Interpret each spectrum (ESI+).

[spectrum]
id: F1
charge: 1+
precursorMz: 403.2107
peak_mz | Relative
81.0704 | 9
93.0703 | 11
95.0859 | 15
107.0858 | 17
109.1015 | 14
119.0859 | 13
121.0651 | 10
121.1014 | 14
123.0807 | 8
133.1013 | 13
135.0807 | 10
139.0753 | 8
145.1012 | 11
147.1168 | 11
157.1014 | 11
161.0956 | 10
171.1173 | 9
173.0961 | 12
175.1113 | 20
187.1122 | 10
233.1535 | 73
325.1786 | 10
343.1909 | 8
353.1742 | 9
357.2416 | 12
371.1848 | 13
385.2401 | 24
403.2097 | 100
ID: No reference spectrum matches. No confident formula. Losses from the precursor: CH4O to 371.1848, C2H4O2 to 343.1909. By mass alone: 119.0859 C9H11+, 109.1015 C8H13+, 107.0858 C8H11+, 95.0859 C7H11+, 93.0703 C7H9+. It comes off at 9.7 min.

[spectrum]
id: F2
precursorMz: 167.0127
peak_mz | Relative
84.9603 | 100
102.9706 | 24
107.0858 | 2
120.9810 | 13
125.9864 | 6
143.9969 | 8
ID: Reads as inorganic or metal-containing ion. It comes off at 9.6 min.

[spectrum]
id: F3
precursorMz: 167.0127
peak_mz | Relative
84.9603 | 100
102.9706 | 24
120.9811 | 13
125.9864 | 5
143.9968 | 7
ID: Reads as inorganic or metal-containing ion. It comes off at 9.2 min.

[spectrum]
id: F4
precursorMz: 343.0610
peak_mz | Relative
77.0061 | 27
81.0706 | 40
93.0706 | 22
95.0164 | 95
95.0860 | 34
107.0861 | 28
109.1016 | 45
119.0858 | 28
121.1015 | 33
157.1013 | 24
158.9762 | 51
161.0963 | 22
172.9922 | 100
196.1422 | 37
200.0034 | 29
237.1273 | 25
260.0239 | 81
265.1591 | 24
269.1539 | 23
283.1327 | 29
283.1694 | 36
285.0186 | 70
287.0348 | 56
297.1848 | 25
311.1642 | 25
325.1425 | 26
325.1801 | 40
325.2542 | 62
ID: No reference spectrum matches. No confident formula. By mass alone: 119.0858 C9H11+, 109.1016 C8H13+, 107.0861 C8H11+, 95.0860 C7H11+, 81.0706 C6H9+. It comes off at 9.7 min.

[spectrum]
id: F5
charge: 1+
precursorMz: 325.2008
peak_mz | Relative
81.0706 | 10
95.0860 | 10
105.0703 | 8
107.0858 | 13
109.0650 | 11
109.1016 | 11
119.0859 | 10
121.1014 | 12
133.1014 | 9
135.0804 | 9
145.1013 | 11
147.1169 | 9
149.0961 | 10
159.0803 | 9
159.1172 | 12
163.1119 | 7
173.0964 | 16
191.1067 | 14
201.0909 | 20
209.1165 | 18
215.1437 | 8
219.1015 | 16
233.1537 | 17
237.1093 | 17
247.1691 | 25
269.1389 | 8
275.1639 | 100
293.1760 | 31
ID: C18H29O5+; most likely C18H28O5 as [M+H]+. No structure assigned. It comes off at 9.9 min.

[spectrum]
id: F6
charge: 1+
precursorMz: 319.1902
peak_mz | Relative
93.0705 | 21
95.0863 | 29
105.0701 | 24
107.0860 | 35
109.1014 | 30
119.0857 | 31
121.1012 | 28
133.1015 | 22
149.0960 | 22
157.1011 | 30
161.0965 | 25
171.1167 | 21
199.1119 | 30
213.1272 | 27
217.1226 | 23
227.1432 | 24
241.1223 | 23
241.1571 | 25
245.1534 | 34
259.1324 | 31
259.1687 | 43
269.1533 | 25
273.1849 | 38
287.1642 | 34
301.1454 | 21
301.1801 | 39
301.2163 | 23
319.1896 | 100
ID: Ion formula C19H27O4+; adduct and structure open. It comes off at 9.6 min.

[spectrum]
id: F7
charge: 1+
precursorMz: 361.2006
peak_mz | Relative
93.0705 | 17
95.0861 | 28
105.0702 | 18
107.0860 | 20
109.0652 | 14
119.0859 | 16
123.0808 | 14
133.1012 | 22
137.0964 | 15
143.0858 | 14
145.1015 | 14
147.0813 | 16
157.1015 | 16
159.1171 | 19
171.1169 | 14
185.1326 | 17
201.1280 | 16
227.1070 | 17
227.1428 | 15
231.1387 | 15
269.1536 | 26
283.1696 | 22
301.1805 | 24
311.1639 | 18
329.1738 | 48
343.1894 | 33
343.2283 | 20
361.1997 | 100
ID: Ion formula C21H29O5+; adduct and structure open. It comes off at 9.7 min.

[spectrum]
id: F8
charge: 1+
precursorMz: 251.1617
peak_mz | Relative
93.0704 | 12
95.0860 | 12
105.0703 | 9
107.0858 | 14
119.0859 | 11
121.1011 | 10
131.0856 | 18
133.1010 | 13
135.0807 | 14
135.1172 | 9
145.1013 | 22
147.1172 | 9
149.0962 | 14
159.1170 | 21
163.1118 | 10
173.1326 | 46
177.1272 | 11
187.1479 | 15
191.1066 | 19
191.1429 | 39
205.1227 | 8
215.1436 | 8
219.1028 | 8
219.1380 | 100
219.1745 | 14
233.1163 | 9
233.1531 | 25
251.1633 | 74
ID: C13H24NaO3+; most likely C13H24O3 as [M+Na]+. No structure assigned. Another ion of the same compound would help confirm this. It comes off at 9.6 min.

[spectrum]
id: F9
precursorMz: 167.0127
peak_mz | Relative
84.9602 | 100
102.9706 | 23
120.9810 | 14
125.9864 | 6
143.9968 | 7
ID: Reads as inorganic or metal-containing ion. It comes off at 9.5 min.

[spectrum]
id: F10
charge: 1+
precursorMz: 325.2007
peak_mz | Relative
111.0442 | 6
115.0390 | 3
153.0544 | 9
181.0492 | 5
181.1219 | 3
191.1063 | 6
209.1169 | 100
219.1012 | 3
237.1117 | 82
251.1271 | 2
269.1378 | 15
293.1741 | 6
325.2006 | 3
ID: C18H29O5+; most likely C18H28O5 as [M+H]+. No structure assigned. It comes off at 10.0 min.

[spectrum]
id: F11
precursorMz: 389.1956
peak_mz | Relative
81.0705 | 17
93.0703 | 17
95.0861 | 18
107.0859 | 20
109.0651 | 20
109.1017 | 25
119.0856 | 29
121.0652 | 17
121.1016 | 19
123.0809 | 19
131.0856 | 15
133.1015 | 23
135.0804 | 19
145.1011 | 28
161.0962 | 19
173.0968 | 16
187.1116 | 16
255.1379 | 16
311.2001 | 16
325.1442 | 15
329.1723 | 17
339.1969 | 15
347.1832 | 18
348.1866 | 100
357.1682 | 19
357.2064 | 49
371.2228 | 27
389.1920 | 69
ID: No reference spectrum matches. No confident formula. By mass alone: 123.0809 C8H11O+, 119.0856 C9H11+, 109.1017 C8H13+, 109.0651 C7H9O+, 107.0859 C8H11+. It comes off at 10.0 min.

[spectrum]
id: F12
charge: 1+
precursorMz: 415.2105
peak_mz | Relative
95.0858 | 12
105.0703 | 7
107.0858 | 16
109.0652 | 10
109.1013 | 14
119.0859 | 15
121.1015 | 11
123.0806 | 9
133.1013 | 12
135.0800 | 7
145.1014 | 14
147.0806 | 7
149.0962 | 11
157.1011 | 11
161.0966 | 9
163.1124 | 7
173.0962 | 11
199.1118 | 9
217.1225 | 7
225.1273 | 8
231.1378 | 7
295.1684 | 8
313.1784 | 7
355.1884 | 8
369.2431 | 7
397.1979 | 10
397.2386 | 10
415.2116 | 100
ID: Tentative composition C24H31O6+. It comes off at 9.4 min.

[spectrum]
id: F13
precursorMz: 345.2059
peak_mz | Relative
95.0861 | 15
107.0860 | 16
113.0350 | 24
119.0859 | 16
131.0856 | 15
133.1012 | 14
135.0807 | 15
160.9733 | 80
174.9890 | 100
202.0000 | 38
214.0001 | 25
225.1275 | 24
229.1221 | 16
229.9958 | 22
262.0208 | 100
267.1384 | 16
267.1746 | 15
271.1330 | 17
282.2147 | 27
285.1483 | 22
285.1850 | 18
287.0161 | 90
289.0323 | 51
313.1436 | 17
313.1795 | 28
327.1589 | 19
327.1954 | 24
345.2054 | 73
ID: Ion formula C21H29O4+; adduct and structure open. This scan alone may not settle the call. Some main peaks are unassigned, so the spectrum may be mixed. It comes off at 9.7 min.

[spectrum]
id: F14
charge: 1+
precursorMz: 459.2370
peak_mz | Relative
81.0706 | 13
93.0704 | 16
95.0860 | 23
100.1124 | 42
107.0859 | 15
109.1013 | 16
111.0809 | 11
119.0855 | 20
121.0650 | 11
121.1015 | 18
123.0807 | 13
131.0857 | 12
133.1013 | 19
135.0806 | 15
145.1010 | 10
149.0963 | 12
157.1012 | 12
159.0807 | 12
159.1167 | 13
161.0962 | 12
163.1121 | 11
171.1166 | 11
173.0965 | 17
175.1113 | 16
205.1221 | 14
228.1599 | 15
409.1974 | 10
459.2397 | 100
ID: Ion formula C26H35O7+; adduct and structure open. It comes off at 9.6 min.

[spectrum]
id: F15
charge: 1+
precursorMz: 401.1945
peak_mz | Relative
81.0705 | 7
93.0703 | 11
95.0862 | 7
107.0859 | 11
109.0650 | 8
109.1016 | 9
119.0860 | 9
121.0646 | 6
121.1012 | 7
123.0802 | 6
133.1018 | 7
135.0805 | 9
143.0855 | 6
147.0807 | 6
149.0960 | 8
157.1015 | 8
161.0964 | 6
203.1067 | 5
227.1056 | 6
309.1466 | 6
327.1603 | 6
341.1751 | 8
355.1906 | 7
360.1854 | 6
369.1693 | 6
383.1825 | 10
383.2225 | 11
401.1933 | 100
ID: Tentative composition C21H30NaO6+. Another ion of the same compound would help confirm this. It comes off at 9.2 min.

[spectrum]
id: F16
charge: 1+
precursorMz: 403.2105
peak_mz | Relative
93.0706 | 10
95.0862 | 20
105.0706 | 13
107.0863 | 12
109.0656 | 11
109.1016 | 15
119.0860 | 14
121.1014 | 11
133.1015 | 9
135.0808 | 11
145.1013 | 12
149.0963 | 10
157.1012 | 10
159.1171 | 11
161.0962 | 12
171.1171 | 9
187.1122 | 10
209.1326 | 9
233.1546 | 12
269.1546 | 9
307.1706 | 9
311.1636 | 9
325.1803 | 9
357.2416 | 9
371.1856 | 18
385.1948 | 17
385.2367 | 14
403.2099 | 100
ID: Tentative composition C23H31O6+. It comes off at 9.5 min.

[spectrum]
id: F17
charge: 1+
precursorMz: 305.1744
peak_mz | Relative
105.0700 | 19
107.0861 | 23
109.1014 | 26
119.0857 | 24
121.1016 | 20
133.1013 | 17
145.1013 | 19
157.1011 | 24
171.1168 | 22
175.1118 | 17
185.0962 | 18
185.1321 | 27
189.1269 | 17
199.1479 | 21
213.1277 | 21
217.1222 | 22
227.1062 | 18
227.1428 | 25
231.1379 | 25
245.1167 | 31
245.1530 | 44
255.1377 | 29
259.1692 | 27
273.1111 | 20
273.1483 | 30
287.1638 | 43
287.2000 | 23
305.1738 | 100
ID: Ion formula C18H25O4+; adduct and structure open. It comes off at 9.4 min.

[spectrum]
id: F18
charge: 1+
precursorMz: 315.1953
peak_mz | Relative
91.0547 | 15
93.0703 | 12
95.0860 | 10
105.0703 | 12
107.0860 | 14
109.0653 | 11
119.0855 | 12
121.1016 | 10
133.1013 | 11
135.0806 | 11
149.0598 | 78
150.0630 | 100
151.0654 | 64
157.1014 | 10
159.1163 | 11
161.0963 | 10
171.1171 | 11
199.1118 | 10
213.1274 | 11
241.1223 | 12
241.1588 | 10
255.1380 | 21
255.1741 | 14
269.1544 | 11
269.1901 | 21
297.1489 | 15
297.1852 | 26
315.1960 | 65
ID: Ion formula C20H27O3+; adduct and structure open. It comes off at 9.7 min.

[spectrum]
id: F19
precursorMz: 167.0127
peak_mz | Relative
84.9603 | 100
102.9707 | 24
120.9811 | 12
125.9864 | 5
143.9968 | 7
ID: Reads as inorganic or metal-containing ion. It comes off at 9.3 min.

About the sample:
Source given for the study: environmental samples
Acquired on: Q Exactive
Preparation in this study: Seawater solid-phase extraction on PPL cartridges, analysed by untargeted LC-MS/MS on a Q Exactive.
Run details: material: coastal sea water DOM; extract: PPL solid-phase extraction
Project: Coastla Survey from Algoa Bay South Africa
